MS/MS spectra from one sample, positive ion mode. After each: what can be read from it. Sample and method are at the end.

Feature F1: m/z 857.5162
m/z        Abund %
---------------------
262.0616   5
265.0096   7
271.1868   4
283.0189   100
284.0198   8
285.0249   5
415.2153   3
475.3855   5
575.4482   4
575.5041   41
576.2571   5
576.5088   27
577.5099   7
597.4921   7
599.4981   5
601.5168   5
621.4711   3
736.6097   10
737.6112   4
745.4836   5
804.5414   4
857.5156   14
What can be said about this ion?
C43H79NaO13P+; most likely C43H79O13P as [M+Na]+. No structure assigned. Eluted at 8.8 min.
Fragment ions: m/z 283.0189 C6H13NaO9P+; m/z 575.5041 C37H67O4+; m/z 599.4981 C37H68NaO4+; m/z 857.5156 C43H79NaO13P+ (precursor)

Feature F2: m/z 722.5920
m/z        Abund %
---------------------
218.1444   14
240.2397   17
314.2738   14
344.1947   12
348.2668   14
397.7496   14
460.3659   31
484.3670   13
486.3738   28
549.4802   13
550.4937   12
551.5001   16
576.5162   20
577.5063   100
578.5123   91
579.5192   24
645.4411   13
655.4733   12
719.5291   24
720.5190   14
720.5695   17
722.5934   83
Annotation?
Ion formula probably C43H80NO7+. Eluted at 8.8 min.

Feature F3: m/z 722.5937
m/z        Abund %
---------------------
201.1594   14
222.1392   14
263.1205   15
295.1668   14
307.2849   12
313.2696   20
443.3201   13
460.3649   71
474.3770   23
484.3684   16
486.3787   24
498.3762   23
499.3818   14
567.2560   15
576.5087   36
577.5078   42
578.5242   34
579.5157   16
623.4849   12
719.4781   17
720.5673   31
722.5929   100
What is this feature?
Ion formula probably C43H80NO7+. This scan alone may not settle the call. Eluted at 9.0 min.

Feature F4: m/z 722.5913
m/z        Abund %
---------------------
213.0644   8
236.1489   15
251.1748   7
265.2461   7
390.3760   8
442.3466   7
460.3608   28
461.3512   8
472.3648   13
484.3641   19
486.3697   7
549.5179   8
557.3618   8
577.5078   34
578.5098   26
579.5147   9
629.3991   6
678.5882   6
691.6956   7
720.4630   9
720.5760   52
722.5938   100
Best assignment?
Ion formula probably C43H80NO7+. Eluted at 9.2 min.

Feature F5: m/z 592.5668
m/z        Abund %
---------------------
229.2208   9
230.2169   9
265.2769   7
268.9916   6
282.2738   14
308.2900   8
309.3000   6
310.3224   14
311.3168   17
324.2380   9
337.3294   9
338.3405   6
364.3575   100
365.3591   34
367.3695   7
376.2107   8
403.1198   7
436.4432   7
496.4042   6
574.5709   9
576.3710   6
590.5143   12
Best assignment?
A weak lead: Cer 38:2;O2, C38H73NO3, [M+H]+. Eluted at 9.2 min.
Fragment ions: m/z 338.3405 C22H44NO+; m/z 364.3575 C24H46NO+

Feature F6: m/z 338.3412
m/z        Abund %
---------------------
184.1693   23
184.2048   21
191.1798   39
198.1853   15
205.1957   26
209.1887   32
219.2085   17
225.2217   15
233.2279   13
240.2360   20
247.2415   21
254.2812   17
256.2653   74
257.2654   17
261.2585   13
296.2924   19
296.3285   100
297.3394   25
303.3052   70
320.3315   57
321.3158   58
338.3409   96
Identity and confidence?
Ion formula C22H44NO+; adduct and structure open. This scan alone may not settle the call. Eluted at 9.2 min.

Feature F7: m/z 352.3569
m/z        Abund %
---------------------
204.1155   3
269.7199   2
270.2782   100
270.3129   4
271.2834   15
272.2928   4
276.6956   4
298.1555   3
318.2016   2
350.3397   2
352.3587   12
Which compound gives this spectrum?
C23H46NO+; most likely C23H45NO as [M+H]+. No structure assigned. Eluted at 9.4 min.
Candidates for C23H45NO [M+H]+, with the chance of each: N-cyclohexylheptadecanamide, CCCCCCCCCCCCCCCCC(=O)NC1CCCCC1: 25%; CCCCCCCCCCCCCCCC(=O)N(C)C1CCCCC1 (in silico): 4%; something else: 71%
Fragment ions: m/z 270.2782 C17H36NO+ (loss of C6H10); m/z 352.3587 C23H46NO+ (precursor)

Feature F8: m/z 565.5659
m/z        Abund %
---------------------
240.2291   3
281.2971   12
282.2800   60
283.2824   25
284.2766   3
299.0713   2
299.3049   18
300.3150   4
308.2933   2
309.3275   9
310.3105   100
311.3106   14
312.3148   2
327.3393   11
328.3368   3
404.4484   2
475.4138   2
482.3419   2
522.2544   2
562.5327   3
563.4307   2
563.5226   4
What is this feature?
[M+H]+ of C36H72N2O2; probably N-[2-(hexadecanoylamino)ethyl]octadecanamide, CCCCCCCCCCCCCCCCCC(=O)NCCNC(=O)CCCCCCCCCCCCCCC or a near isomer. This scan alone may not settle the call. Eluted at 9.4 min.
Candidates for C36H72N2O2 [M+H]+, with the chance of each: N-[2-(hexadecanoylamino)ethyl]octadecanamide, CCCCCCCCCCCCCCCCCC(=O)NCCNC(=O)CCCCCCCCCCCCCCC: 74%; something else: 26%
Fragment ions: m/z 282.2800 C18H36NO+; m/z 299.3049 C18H39N2O+; m/z 309.3275 C20H41N2+; m/z 310.3105 C20H40NO+

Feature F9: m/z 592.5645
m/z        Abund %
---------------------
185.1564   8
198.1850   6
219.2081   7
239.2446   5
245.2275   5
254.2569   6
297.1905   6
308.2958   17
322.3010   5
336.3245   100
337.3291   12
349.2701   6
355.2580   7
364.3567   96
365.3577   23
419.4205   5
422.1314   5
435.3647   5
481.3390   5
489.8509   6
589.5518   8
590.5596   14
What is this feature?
Ion formula probably C38H74NO3+. This scan alone may not settle the call. Eluted at 9.5 min.
Fragment ions: m/z 198.1850 C12H24NO+; m/z 308.2958 C20H38NO+; m/z 336.3245 C22H42NO+; m/z 364.3567 C24H46NO+

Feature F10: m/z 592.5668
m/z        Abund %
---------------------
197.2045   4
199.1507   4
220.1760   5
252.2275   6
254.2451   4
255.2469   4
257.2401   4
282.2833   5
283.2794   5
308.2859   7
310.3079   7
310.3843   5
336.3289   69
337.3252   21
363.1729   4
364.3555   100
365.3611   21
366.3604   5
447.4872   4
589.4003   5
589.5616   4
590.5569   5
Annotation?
Ion formula probably C38H74NO3+. This scan alone may not settle the call. Eluted at 9.5 min.

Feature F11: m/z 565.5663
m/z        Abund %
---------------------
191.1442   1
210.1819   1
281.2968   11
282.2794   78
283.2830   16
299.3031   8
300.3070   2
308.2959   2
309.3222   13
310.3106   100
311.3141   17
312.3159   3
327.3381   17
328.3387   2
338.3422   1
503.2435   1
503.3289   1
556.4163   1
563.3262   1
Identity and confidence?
[M+H]+ of C36H72N2O2; probably N-[2-(hexadecanoylamino)ethyl]octadecanamide, CCCCCCCCCCCCCCCCCC(=O)NCCNC(=O)CCCCCCCCCCCCCCC or a near isomer. Class: Fatty Acyls. This scan alone may not settle the call. Eluted at 9.5 min.
Candidates for C36H72N2O2 [M+H]+, with the chance of each: N-[2-(hexadecanoylamino)ethyl]octadecanamide, CCCCCCCCCCCCCCCCCC(=O)NCCNC(=O)CCCCCCCCCCCCCCC: 74%; something else: 26%
Fragment ions: m/z 282.2794 C18H36NO+; m/z 310.3106 C20H40NO+; m/z 327.3381 C20H43N2O+

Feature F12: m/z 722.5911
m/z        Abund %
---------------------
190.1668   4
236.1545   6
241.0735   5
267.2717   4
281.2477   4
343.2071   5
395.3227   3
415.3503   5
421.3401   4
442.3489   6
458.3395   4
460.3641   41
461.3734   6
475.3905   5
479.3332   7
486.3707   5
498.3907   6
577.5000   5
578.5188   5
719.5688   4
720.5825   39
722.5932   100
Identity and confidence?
Ion formula probably C43H80NO7+. Eluted at 9.6 min.

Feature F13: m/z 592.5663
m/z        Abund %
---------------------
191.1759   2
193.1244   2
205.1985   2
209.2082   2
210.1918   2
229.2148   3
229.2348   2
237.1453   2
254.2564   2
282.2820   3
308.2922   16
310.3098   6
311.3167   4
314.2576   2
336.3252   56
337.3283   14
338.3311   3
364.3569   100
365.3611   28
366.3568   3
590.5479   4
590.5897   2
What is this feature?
Ion formula probably C38H74NO3+. This scan alone may not settle the call. Eluted at 9.6 min.
Fragment ions: m/z 310.3098 C20H40NO+; m/z 336.3252 C22H42NO+; m/z 364.3569 C24H46NO+

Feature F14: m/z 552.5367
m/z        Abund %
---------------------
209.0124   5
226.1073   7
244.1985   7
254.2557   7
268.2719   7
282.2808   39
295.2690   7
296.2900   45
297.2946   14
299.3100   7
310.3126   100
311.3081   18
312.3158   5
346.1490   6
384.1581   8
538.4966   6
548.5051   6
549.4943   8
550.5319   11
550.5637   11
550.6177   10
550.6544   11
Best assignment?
Ion formula probably C35H70NO3+. This scan alone may not settle the call. Eluted at 9.7 min.

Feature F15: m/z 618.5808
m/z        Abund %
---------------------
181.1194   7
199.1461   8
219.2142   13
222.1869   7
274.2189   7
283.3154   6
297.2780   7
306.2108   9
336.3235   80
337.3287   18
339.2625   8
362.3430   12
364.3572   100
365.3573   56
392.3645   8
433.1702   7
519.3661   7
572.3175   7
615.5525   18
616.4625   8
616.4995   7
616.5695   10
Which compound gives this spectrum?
Ion formula probably C40H76NO3+. Eluted at 9.7 min.

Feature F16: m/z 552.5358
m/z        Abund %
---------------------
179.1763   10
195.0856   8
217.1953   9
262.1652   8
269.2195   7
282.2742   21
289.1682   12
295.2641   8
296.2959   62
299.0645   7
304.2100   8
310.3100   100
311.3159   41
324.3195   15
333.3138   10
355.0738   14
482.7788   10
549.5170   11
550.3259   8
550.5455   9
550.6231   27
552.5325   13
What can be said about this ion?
Ion formula probably C35H70NO3+. Eluted at 9.8 min.

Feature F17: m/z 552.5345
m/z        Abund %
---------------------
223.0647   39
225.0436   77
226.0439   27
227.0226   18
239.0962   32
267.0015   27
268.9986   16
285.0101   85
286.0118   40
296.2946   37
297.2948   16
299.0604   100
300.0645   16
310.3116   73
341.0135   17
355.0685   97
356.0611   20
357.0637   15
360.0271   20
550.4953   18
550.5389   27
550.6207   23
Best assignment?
Ion formula probably C35H70NO3+. Much of the strong signal is not assigned to this ion. Eluted at 9.8 min.

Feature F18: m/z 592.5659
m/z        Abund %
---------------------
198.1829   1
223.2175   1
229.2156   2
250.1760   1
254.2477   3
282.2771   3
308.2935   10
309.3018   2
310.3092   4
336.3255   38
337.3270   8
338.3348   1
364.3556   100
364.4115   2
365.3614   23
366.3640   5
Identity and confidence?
C38H74NO3+; most likely C38H73NO3 as [M+H]+. No structure assigned. Eluted at 9.8 min.
Fragment ions: m/z 308.2935 C20H38NO+; m/z 336.3255 C22H42NO+; m/z 364.3556 C24H46NO+

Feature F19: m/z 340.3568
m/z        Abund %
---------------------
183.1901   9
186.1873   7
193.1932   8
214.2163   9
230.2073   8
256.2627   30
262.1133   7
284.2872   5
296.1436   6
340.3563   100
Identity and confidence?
Ion formula probably C22H46NO+. Eluted at 9.8 min.

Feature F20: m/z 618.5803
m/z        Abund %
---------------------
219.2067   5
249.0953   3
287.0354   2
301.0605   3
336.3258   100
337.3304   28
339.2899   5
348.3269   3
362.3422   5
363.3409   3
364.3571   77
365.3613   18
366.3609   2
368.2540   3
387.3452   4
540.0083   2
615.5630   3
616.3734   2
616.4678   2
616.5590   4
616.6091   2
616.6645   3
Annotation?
Ion formula probably C40H76NO3+. Eluted at 9.9 min.
Fragment ions: m/z 336.3258 C22H42NO+; m/z 339.2899 C21H39O3+; m/z 362.3422 C24H44NO+; m/z 364.3571 C24H46NO+

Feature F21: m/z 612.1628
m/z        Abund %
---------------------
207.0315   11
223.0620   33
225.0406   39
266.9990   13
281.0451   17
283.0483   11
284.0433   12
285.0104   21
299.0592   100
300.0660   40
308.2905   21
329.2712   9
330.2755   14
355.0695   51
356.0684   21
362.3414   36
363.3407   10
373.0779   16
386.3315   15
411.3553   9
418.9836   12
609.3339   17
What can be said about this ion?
Likely siloxane background ion. This scan alone may not settle the call. Eluted at 9.9 min.

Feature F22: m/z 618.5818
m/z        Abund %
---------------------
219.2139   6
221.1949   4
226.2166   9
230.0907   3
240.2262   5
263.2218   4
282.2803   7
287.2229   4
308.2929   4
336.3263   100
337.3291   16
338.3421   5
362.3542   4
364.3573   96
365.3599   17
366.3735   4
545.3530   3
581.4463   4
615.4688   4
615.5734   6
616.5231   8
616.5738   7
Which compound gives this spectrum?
Ion formula probably C40H76NO3+. Eluted at 9.9 min.
Fragment ions: m/z 226.2166 C14H28NO+; m/z 336.3263 C22H42NO+; m/z 338.3421 C22H44NO+; m/z 364.3573 C24H46NO+

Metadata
Instrument: maXis
Method: C18 reversed phase, ESI, maXis Q-TOF
Run type: blank
Data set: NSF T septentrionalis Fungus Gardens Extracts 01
